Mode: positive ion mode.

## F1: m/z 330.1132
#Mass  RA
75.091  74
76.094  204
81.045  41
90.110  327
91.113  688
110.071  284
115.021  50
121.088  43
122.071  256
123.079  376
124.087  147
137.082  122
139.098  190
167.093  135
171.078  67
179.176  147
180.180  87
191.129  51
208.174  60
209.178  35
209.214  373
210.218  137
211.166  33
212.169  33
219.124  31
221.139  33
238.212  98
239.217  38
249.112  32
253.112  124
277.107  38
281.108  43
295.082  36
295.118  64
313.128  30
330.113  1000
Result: Small ions: 139.098 C6H11N4+, 137.082 C6H9N4+, 124.087 C6H10N3+, 122.071 C6H8N3+, 110.071 C5H8N3+, 81.045 C4H5N2+. Commonly read as 110.071 (histidine immonium), though other structures fit. Formula: undetermined. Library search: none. tR 3.1 min.

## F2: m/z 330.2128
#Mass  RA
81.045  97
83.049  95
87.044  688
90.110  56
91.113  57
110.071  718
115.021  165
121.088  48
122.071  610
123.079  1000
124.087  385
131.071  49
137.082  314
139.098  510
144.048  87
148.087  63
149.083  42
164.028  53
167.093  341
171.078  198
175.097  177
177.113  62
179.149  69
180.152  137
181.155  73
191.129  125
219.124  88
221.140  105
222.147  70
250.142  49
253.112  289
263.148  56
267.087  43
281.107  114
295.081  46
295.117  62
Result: Ion formula probably C13H32NO8+. This scan alone may not settle the call. tR 3.2 min.

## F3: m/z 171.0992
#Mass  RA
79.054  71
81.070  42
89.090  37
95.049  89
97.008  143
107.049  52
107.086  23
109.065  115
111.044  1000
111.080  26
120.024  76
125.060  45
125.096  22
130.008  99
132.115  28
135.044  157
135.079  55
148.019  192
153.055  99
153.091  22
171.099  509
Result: Small ions: 111.044 C6H7O2+, 95.049 C6H7O+. Formula: undetermined. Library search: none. tR 3.2 min.

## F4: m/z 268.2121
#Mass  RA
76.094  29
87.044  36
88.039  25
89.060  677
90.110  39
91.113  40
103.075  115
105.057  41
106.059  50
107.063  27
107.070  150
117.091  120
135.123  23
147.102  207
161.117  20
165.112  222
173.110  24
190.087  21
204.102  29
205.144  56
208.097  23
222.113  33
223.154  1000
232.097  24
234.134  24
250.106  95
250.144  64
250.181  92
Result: Ion C12H30NO5+, likely [M+NH4]+ of C12H26O5; structure open. Class: Organooxygen compounds. tR 3.2 min.
Peak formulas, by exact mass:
89.060: C4H9O2+ loss of C8H21NO3
103.075: C5H11O2+ loss of C7H19NO3
107.070: C4H11O3+ loss of C8H19NO2
117.091: C6H13O2+ loss of C6H17NO3
147.102: C7H15O3+ loss of C5H15NO2
165.112: C7H17O4+ loss of C5H13NO
205.144: C10H21O4+ loss of C2H9NO
223.154: C10H23O5+ loss of C2H7N

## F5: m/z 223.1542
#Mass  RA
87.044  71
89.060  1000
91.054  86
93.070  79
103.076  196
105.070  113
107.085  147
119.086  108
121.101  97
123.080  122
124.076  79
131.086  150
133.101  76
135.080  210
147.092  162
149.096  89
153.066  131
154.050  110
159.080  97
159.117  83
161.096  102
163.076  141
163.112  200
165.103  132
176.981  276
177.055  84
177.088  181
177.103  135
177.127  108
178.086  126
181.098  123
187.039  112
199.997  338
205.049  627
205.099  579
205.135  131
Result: Small ions: 165.103 C9H13N2O+, 147.092 C9H11N2+, 124.076 C7H10NO+, 103.076 C5H11O2+, 89.060 C4H9O2+. Commonly read as 89.060 (polyethylene glycol unit), though other structures fit. Formula: undetermined. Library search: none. tR 3.4 min.

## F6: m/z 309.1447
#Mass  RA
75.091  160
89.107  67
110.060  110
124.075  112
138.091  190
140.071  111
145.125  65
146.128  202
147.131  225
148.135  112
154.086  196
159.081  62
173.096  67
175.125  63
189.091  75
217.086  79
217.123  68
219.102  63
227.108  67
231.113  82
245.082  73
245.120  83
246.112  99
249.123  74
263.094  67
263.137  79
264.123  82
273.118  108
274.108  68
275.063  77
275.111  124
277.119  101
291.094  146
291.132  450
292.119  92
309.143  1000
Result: Ion formula probably C15H21N2O5+. tR 3.4 min.
Peak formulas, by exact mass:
75.091: C3H11N2+
89.107: C4H13N2+
110.060: C6H8NO+ loss of C9H13NO4
124.075: C7H10NO+ loss of C8H11NO4
138.091: C8H12NO+ loss of C7H9NO4
140.071: C7H10NO2+ loss of C8H11NO3
154.086: C8H12NO2+ loss of C7H9NO3
159.081: C11H11O+ loss of C4H10N2O4
173.096: C12H13O+ loss of C3H8N2O4
189.091: C12H13O2+ loss of C3H8N2O3
217.086: C13H13O3+ loss of C2H8N2O2
217.123: C14H17O2+ loss of CH4N2O3
219.102: C13H15O3+ loss of C2H6N2O2
231.113: C13H15N2O2+ loss of C2H6O3
245.082: C14H13O4+ loss of CH8N2O
246.112: C14H16NO3+ loss of CH5NO2
249.123: C13H17N2O3+ loss of C2H4O2
264.123: C14H18NO4+ loss of CH3NO
274.108: C15H16NO4+ loss of H2O + NH3
277.119: C14H17N2O4+ loss of CH4O
292.119: C15H18NO5+ loss of NH3
309.143: C15H21N2O5+ precursor

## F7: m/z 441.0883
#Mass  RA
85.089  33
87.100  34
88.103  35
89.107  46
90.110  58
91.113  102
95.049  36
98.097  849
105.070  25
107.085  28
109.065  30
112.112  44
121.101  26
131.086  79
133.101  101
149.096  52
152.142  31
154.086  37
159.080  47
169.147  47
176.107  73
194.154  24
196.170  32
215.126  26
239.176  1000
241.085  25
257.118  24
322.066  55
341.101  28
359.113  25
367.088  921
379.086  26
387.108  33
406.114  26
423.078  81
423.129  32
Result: Mass differences fit C2H2O3 to 367.088. Small ions: 149.096 C10H13O+, 133.101 C10H13+, 131.086 C10H11+, 98.097 C6H12N+. Formula: undetermined. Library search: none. tR 3.4 min.

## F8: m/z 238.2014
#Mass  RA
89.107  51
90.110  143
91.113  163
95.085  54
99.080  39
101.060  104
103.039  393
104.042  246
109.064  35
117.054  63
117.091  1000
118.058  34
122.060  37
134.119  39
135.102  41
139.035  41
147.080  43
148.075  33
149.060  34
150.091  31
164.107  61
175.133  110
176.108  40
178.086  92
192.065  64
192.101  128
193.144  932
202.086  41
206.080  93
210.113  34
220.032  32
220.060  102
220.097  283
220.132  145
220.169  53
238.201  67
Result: Ion formula probably C11H28NO4+. tR 3.4 min.
Peak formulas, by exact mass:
95.085: C7H11+ loss of C4H17NO4
101.060: C5H9O2+ loss of C6H19NO2
103.039: C4H7O3+ loss of C7H21NO
117.054: C5H9O3+ loss of C6H19NO
117.091: C6H13O2+ loss of C5H15NO2
135.102: C6H15O3+ loss of C5H13NO
175.133: C9H19O3+ loss of C2H9NO
193.144: C9H21O4+ loss of C2H7N
238.201: C11H28NO4+ precursor

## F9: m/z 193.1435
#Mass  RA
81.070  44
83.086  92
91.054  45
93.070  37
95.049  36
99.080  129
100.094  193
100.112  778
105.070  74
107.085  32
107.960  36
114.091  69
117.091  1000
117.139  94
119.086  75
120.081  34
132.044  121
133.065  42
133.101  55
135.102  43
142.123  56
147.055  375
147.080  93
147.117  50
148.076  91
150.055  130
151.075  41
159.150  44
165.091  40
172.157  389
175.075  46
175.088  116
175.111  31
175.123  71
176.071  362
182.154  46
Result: Ion formula C9H21O4+; adduct and structure open. This scan alone may not settle the call. Much of the strong signal is not assigned to this ion. tR 3.5 min.

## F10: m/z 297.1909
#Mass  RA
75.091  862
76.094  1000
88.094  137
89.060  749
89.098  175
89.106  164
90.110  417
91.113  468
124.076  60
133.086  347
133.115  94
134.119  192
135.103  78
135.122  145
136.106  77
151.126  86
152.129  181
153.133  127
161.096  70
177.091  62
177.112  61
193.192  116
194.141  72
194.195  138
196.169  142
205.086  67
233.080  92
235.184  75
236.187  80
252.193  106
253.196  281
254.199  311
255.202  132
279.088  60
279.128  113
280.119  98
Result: Ion formula C13H29O7+; adduct and structure open. This scan alone may not settle the call. Much of the strong signal is not assigned to this ion. tR 3.5 min.

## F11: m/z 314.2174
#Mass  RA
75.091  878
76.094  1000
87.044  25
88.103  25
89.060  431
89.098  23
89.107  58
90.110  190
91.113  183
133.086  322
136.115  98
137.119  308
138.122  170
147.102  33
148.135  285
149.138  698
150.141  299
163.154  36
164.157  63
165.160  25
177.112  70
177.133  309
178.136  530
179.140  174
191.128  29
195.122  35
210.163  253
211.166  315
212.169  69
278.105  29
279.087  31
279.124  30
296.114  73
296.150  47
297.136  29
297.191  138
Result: Ion formula C13H32NO7+; adduct and structure open. This scan alone may not settle the call. Much of the strong signal is not assigned to this ion. tR 3.5 min.

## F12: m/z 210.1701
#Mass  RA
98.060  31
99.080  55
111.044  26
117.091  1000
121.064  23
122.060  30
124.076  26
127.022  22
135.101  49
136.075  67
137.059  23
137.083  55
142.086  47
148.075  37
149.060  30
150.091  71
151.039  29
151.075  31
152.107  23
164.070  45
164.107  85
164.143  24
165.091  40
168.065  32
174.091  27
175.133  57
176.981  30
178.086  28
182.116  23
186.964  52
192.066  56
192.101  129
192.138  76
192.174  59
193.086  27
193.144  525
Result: Ion C9H24NO4+, likely [M+NH4]+ of C9H20O4; structure open. Class: Organooxygen compounds. This scan alone may not settle the call. tR 3.5 min.
Peak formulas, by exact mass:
99.080: C6H11O+ loss of C3H13NO3
117.091: C6H13O2+ loss of C3H11NO2
135.101: C6H15O3+ loss of C3H9NO
175.133: C9H19O3+ loss of H2O + NH3
193.144: C9H21O4+ loss of NH3

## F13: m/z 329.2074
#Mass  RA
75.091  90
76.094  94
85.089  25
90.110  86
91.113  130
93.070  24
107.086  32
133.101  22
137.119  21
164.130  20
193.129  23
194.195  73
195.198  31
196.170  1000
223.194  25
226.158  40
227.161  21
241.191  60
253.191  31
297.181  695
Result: Mass differences fit CH4O to 297.181. Tentative formulas, best first: C16H29N2O5+ (score 0.28, explains 58%). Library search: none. tR 3.5 min.

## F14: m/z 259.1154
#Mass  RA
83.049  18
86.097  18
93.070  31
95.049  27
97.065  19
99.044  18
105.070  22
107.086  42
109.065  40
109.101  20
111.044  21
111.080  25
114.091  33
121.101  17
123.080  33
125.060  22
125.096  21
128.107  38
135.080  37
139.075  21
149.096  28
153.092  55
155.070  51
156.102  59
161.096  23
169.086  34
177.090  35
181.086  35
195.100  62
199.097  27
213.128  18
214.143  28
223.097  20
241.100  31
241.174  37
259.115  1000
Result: Mass differences fit CH2O2 + H2O to 195.100. Small ions: 156.102 C8H14NO2+, 149.096 C10H13O+, 135.080 C9H11O+, 128.107 C7H14NO+, 123.080 C8H11O+, 121.101 C9H13+, 114.091 C6H12NO+, 111.080 C7H11O+, 111.044 C6H7O2+, 109.101 C8H13+, 109.065 C7H9O+, 107.086 C8H11+, 105.070 C8H9+, 97.065 C6H9O+, 95.049 C6H7O+, 93.070 C7H9+, 86.097 C5H12N+, 83.049 C5H7O+. Commonly read as 86.097 (leucine or isoleucine immonium), though other structures fit. Formula: undetermined. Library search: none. tR 3.6 min.

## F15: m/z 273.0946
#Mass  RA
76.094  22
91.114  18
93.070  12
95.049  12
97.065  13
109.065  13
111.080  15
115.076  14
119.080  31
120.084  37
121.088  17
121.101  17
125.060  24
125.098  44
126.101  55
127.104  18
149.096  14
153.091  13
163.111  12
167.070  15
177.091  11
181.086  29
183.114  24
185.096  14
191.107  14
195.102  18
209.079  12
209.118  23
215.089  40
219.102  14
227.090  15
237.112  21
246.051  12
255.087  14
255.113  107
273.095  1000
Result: Mass differences fit CH2O2 to 227.090, CH2O2 + H2O to 209.079. Small ions: 149.096 C10H13O+, 121.101 C9H13+, 115.076 C6H11O2+, 111.080 C7H11O+, 109.065 C7H9O+, 97.065 C6H9O+, 95.049 C6H7O+, 93.070 C7H9+. Formula: undetermined. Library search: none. tR 3.6 min.

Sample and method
Source given for the study: environmental samples
Mass spectrometer: Q Exactive
Run details: time: initial; extract: PPL solid-phase extraction, methanol eluate; setting: dark incubation experiment; material: seawater dissolved organic matter extract
Data set: Non-targeted Environmental Metabolomics of Marine DOM - EXPORTS 2018
